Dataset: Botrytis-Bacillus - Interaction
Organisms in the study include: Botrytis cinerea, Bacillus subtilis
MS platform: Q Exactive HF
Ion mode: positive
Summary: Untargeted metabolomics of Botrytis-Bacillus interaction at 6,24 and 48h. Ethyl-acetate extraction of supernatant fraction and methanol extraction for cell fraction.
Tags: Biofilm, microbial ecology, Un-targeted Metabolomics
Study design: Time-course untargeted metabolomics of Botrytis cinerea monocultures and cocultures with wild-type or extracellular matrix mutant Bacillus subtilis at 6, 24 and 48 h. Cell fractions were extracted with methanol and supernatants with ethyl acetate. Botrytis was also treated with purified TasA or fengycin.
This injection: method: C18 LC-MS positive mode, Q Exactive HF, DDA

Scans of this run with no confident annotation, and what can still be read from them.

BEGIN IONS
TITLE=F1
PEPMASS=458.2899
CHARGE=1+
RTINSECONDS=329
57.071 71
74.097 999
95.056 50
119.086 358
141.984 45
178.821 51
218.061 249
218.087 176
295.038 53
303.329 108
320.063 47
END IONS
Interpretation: C27H40NO5+; most likely C27H39NO5 as [M+H]+. No structure assigned. A better scan would help confirm this. Estimated probability 0.75.
Possible structures for C27H39NO5 [M+H]+ (probability): CCN(CC)Cc1cc(C2CCC3(CC2)OOC2(OO3)C3CC4CC(C3)CC2C4)ccc1O: 0.30 | something else: 0.70

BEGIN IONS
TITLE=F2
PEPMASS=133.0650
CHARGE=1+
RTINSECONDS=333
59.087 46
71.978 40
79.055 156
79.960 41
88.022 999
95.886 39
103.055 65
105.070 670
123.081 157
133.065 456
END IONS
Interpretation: The ion is C9H9O+.

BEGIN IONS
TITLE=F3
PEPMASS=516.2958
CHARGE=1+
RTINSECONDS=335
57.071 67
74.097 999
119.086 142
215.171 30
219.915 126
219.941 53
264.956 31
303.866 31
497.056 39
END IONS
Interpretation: Ion formula probably C29H42NO7+. This ion alone may not settle the call. Estimated probability 0.59.

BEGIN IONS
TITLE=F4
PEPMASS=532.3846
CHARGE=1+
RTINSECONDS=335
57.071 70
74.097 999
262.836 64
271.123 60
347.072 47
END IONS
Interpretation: The ion is C28H54NO8+. Likely class: Benzene and substituted derivatives. A better scan would help confirm this. Estimated probability 0.97.

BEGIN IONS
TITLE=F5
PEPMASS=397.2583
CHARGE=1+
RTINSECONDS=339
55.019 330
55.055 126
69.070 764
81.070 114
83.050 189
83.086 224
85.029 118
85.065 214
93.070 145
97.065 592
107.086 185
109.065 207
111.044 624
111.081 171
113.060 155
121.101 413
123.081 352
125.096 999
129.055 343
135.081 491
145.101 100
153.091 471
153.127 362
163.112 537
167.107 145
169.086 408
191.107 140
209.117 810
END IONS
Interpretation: C22H37O6+; most likely C22H36O6 as [M+H]+. No structure assigned. Estimated probability 0.83.

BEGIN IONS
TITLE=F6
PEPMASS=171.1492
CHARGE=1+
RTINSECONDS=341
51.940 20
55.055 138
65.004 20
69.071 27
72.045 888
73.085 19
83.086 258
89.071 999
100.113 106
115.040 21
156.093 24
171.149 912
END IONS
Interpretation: C9H19N2O+; most likely C9H18N2O as [M+H]+. No structure assigned. Estimated probability 0.89.
Possible structures for C9H18N2O [M+H]+ (probability): 3-Cyclohexyl-1,1-dimethylurea, CN(C)C(=O)NC1CCCCC1: 0.28 | something else: 0.72

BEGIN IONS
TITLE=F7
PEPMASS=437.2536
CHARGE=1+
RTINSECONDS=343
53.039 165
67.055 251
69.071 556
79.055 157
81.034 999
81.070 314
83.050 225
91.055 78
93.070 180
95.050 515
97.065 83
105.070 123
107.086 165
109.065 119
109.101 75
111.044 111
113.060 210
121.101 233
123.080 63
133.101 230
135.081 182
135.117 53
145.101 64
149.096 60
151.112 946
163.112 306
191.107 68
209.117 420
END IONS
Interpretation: Peaks explained: 151.112 C10H15O+, 95.050 C6H7O+, 81.034 C5H5O+, 69.071 C5H9+. C24H37O7+; most likely C24H36O7 as [M+H]+. No structure assigned. Estimated probability 0.83.
Possible structures (probability): CCCCCC=CC=CC(=O)OC1C(C)OC2(C)C(OC(C)=O)C(C)C(=O)OC2C1C as [M+H]+ (in silico): 0.11 | Botcinin b, CCCCCCC(O)C=CC(=O)OC1C(C)OC2(C)C(OC(C)=O)C(C)C(=O)OC2C1C as [M+H-H2O]+: 0.05 | something else: 0.84

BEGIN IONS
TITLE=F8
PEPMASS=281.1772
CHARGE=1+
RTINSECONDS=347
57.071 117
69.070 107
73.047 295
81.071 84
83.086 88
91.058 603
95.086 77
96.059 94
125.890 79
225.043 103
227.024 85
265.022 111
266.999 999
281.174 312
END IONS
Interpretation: Reads as siloxane background ion. Estimated probability 0.95.

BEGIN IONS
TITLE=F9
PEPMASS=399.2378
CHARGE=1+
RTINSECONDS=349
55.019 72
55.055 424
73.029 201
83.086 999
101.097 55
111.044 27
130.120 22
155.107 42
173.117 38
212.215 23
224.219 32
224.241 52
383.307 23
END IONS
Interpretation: C21H35O7+; most likely C21H34O7 as [M+H]+. No structure assigned. Estimated probability 0.76.

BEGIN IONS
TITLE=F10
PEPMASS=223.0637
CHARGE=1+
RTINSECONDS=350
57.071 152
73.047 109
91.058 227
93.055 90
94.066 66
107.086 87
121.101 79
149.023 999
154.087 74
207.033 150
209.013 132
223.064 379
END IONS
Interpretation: By mass alone: 107.086 C8H11+, 94.066 C6H8N+, 93.055 C3H9O3+.

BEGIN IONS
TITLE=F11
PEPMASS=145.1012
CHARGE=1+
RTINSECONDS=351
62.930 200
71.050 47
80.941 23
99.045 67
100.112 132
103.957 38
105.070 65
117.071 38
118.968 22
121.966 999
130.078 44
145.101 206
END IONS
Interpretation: The ion is C11H13+. A better scan would help confirm this. Some main peaks are unassigned, so the spectrum may be mixed.

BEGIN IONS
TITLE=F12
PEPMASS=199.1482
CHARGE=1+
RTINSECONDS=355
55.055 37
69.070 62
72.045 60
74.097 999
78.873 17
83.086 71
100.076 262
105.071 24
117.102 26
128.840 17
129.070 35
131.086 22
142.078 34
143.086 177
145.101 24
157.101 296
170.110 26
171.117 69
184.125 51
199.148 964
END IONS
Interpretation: Ion formula probably C15H19+.

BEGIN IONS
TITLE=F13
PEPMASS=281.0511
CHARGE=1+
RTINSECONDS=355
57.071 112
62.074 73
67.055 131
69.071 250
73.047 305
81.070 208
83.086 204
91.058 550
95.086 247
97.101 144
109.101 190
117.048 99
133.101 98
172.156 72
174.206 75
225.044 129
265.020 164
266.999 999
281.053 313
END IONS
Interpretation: Reads as siloxane background ion. Estimated probability 0.95.

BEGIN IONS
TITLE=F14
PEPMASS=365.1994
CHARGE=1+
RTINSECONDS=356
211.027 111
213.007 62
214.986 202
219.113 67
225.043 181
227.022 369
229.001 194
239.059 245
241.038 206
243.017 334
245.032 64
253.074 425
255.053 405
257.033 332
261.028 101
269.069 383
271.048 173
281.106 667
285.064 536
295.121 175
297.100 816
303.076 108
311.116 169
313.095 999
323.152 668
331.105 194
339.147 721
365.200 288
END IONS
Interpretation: Reads as iron adduct ion (FeC16H37O5+). Estimated probability 0.78.

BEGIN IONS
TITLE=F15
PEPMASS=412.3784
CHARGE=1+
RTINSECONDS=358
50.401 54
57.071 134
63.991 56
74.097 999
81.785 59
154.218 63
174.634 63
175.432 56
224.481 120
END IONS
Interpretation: Ion formula probably C25H50NO3+. Estimated probability 0.89.
Possible structures for C25H49NO3 [M+H]+ (probability): CC(C)(C)NC(C)(C)CCOC(C)(C)C(=O)C(C)(C)CC(C)(C)C(=O)C(C)(C)C: 0.14 | something else: 0.86

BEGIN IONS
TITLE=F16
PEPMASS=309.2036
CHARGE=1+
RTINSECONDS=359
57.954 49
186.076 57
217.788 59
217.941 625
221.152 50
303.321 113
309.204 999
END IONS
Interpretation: Ion formula probably C16H30NaO4+. A better scan would help confirm this.

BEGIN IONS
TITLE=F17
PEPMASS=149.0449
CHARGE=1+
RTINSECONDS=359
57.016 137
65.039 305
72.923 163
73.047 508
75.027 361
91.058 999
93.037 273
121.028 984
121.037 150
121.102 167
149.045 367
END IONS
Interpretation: Not annotated.

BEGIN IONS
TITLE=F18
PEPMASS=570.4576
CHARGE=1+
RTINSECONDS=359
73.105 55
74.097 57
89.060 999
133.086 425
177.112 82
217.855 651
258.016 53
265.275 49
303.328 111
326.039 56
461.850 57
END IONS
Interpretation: Ion formula probably C29H64NO9+. Estimated probability 0.63.

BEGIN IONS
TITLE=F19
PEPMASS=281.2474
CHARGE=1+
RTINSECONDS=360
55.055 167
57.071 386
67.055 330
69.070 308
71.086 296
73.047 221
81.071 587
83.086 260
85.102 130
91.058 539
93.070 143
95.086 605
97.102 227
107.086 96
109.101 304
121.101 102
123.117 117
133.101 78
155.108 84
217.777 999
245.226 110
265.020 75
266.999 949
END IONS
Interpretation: The ion is C18H33O2+. Likely class: Fatty Acyls. Estimated probability 1.00.
